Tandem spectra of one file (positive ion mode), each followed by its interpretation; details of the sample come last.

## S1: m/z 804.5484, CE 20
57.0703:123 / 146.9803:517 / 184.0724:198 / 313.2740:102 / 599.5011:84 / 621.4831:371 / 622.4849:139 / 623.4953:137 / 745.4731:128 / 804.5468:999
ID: Ion formula probably C46H79NO8P+. Observed at 18.0 min.

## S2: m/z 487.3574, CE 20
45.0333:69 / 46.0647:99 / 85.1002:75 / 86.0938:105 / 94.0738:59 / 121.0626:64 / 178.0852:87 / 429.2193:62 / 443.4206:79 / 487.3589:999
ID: By mass alone: 46.0647 C2H8N+, 45.0333 C2H5O+. No confident formula. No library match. Observed at 18.0 min.

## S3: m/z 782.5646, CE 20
146.9814:190 <C2H5NaO4P+> / 184.0724:999 / 185.0762:55 / 575.5013:37 / 577.5134:35 / 597.4828:29 / 599.4956:26 / 722.4706:26 / 780.5463:241 / 782.5640:386 <precursor>
ID: Ion formula probably C42H82NNaO8P+. This ion alone may not settle the call. Observed at 18.0 min.

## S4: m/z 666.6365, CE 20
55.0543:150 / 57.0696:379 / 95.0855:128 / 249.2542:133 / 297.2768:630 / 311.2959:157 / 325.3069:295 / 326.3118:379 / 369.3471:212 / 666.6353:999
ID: Ion formula probably C42H84NO4+. Observed at 18.0 min.

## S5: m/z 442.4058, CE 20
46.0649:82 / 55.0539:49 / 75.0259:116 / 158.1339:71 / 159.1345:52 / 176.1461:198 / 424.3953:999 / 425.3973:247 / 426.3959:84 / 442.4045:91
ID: Losses from the precursor: H2O to 424.3953. By mass alone: 46.0649 C2H8N+. Ranked ion formulas (unconfirmed): C27H56NOS+ (score 0.24, explains 51%). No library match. Observed at 18.0 min.

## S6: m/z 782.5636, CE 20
124.9991:65 <C2H6O4P+> / 146.9810:212 / 184.0721:999 <C5H15NO4P+> / 185.0753:48 / 576.5051:41 / 597.4809:48 <C32H70O7P+ (C12H11NO lost)> / 598.4904:58 / 721.4718:47 / 780.5483:321 / 782.5634:500 <precursor>
ID: Ion formula probably C44H81NO8P+. Class: Glycerophospholipids. Observed at 18.0 min.

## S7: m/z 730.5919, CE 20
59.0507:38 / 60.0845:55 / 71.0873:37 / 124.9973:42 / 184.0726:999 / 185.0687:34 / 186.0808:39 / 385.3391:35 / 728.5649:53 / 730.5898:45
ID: Tentatively the lipid SM 36:2;O2 (C41H81N2O6P, [M+H]+). What was isolated is the M+1 isotope of that ion. Observed at 18.0 min.

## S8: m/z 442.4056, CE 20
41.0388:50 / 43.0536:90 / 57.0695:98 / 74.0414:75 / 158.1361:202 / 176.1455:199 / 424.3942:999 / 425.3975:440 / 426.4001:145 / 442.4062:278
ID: Losses from the precursor: H2O to 424.3942. By mass alone: 57.0695 C4H9+, 43.0536 C3H7+, 41.0388 C3H5+. No confident formula. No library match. Observed at 18.1 min.

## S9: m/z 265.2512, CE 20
43.0176:914 <C2H3O+> / 44.0495:660 / 55.0533:999 <C4H7+> / 69.0769:423 / 71.0491:660 <C4H7O+ (C14H26 lost)> / 71.0846:880 <C5H11+ (C13H22O lost)> / 81.0736:559 / 109.1104:880 / 149.1326:813 <C11H17+ (C7H16O lost)> / 169.1198:508
ID: Ion formula probably C18H33O+. Observed at 18.0 min.

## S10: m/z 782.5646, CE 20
124.9992:33 / 146.9810:217 / 184.0726:999 <C5H15NO4P+> / 185.0759:76 / 575.4987:67 / 577.5198:31 / 597.4831:71 / 721.4775:29 / 780.5468:217 / 782.5654:425 <precursor>
ID: Ion formula probably C44H81NO8P+. Class: Glycerophospholipids. Observed at 18.0 min.

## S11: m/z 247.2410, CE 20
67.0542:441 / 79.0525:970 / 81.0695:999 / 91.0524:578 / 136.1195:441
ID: Ion formula C18H31+; adduct and structure open. Much of the strong signal is not assigned to this ion. Observed at 18.0 min.

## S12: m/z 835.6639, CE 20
57.0702:247 <C4H9+> / 146.9807:827 <C2H5NaO4P+> / 184.0733:269 / 491.2571:237 / 651.5273:337 / 652.5977:999 / 653.4711:243 / 833.5839:318 / 833.6447:276 / 835.6617:772 <precursor>
ID: Ion formula probably C47H93N2NaO6P+. A better scan would help confirm this. Observed at 18.0 min.

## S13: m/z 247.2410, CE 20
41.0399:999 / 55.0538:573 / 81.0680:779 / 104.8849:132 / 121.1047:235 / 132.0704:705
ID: Ion formula C18H31+; adduct and structure open. A better scan would help confirm this. Much of the strong signal is not assigned to this ion. Observed at 18.0 min.

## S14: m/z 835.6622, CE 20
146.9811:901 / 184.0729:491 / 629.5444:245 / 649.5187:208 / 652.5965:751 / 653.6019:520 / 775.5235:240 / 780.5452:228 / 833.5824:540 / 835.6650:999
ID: Ion formula probably C47H93N2NaO6P+. A better scan would help confirm this. Observed at 18.0 min.

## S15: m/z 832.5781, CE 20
146.9804:663 <C2H5NaO4P+> / 647.4966:177 / 649.5154:342 / 650.5154:158 / 650.5787:376 / 651.5223:239 / 652.5964:376 <C42H79NNaO2+ (C4H5O6P lost)> / 776.5254:149 / 830.5684:234 / 832.5764:999 <precursor>
ID: Ion formula probably C46H84NNaO8P+. A better scan would help confirm this. Observed at 18.0 min.

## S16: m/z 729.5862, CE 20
43.0175:47 <C2H3O+> / 60.0808:51 <C3H10N+> / 123.1171:47 <C9H15+> / 124.9985:51 / 146.9825:75 / 184.0720:999 <C5H15NO4P+> / 361.2311:83 / 668.4807:53 / 727.5538:92 / 729.5858:226 <precursor>
ID: Likely the lipid SM 36:2;O2 (C41H81N2O6P, [M+H]+). Observed at 18.0 min.

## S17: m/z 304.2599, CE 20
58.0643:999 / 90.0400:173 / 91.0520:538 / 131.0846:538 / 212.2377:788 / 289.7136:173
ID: Ion formula C18H35NNaO+; adduct and structure open. This ion alone may not settle the call. Observed at 18.0 min.

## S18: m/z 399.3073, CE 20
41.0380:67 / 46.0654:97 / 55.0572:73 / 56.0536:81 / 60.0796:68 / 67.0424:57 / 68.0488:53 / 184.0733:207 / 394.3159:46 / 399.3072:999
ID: By mass alone: 68.0488 C4H6N+, 46.0654 C2H8N+, 41.0380 C3H5+. No confident formula. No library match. Observed at 18.0 min.

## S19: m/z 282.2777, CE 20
41.0394:223 / 43.0549:334 <C3H7+> / 55.0542:999 <C4H7+> / 57.0702:873 <C4H9+> / 69.0699:555 <C5H9+> / 83.0858:211 <C6H11+ (C12H25NO lost)> / 111.0803:249 <C7H11O+ (C11H25N lost)> / 135.1164:263 <C10H15+ (C8H21NO lost)> / 247.2411:247 <C18H31+ (H2O + NH3 lost)> / 282.2774:429 <precursor>
ID: Ion C18H36NO+, likely [M+H]+ of C18H35NO; structure open. Observed at 18.0 min.

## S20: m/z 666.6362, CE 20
41.0387:70 <C3H5+> / 137.1304:85 / 283.2613:78 <C18H35O2+> / 297.2787:413 <C19H37O2+> / 298.2801:62 / 311.2909:104 / 325.3079:543 <C21H41O2+> / 326.3102:165 / 541.2920:74 / 666.6352:999 <precursor>
ID: Ion formula probably C42H84NO4+. Observed at 18.0 min.

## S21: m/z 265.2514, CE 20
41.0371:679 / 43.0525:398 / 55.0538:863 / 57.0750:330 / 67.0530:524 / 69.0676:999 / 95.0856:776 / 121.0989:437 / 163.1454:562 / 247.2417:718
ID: Ion formula C18H33O+; adduct and structure open. Much of the strong signal is not assigned to this ion. Observed at 18.0 min.

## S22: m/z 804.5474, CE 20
146.9811:411 <C2H5NaO4P+> / 184.0736:348 / 313.2709:81 / 599.4993:72 / 621.4848:440 / 622.4853:252 / 623.4984:82 / 745.4717:87 / 746.4730:78 <C40H70NNaO8P+ (C4H10 lost)> / 804.5455:999 <precursor>
ID: Ion C44H80NNaO8P+, likely [M+Na]+ of C44H80NO8P; structure open. Class: Glycerophospholipids. Observed at 18.1 min.

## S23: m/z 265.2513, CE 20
41.0382:330 <C3H5+> / 43.0188:429 / 43.0541:405 <C3H7+> / 55.0533:999 <C4H7+> / 57.0704:826 <C4H9+> / 69.0676:677 / 91.0536:363 <C7H7+ (C11H26O lost)> / 121.1022:330 / 135.1171:561 <C10H15+ (C8H18O lost)> / 234.1025:74
ID: Ion formula probably C18H33O+. Observed at 18.1 min.

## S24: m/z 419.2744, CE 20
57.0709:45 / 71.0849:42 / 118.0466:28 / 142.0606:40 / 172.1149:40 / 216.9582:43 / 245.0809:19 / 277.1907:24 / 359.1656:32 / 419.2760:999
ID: By mass alone: 142.0606 C5H8N3O2+, 71.0849 C5H11+. No confident formula. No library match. Observed at 18.1 min.

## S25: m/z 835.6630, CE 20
146.9835:346 <C4H4O4P+> / 184.0724:667 / 650.5159:402 / 651.5272:225 / 652.5982:664 / 653.6003:289 / 777.4980:204 / 833.5840:300 / 833.6465:222 / 835.6628:999 <precursor>
ID: Ion formula probably C47H93N2NaO6P+. A better scan would help confirm this. Observed at 18.0 min.

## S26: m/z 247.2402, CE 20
41.0379:469 <C3H5+> / 55.0544:999 <C4H7+ (C14H24 lost)> / 59.9626:92 / 135.1172:347 <C10H15+ (C8H16 lost)>
ID: Ion formula C18H31+; adduct and structure open. A better scan would help confirm this. Observed at 18.0 min.

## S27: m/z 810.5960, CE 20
146.9805:130 / 184.0726:999 <C5H15NO4P+> / 185.0755:36 / 604.5397:35 / 625.5070:42 / 626.5806:104 / 780.5496:62 <C44H79NO8P+ (C2H6 lost)> / 782.5504:72 / 808.5773:192 / 810.5963:204 <precursor>
ID: Ion C46H85NO8P+, likely [M+H]+ of C46H84NO8P; structure open. Class: Glycerophospholipids. Observed at 18.1 min.

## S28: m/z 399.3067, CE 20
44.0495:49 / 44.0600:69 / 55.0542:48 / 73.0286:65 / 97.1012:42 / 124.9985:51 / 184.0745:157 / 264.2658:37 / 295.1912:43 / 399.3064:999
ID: By mass alone: 97.1012 C7H13+, 73.0286 C3H5O2+, 55.0542 C4H7+, 44.0495 C2H6N+. No confident formula. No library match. Observed at 18.1 min.

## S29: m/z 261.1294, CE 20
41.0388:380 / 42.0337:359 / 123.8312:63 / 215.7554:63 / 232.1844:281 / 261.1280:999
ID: By mass alone: 42.0337 C2H4N+, 41.0388 C3H5+. No confident formula. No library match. Observed at 18.0 min.

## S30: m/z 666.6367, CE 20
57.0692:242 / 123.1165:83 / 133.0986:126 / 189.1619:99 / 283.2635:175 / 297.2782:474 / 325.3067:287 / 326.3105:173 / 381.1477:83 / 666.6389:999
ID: Ion formula probably C42H84NO4+. Observed at 18.0 min.

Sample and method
Species: Homo sapiens
MS platform: Bruker TIMS tof MS
Study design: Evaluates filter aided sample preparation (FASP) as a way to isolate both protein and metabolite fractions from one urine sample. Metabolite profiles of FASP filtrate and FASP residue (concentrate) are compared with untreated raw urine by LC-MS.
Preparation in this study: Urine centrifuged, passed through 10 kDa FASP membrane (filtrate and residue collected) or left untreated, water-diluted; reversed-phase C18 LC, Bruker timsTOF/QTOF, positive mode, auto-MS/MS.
Extract: FASP residue (concentrate)
Material: urine
This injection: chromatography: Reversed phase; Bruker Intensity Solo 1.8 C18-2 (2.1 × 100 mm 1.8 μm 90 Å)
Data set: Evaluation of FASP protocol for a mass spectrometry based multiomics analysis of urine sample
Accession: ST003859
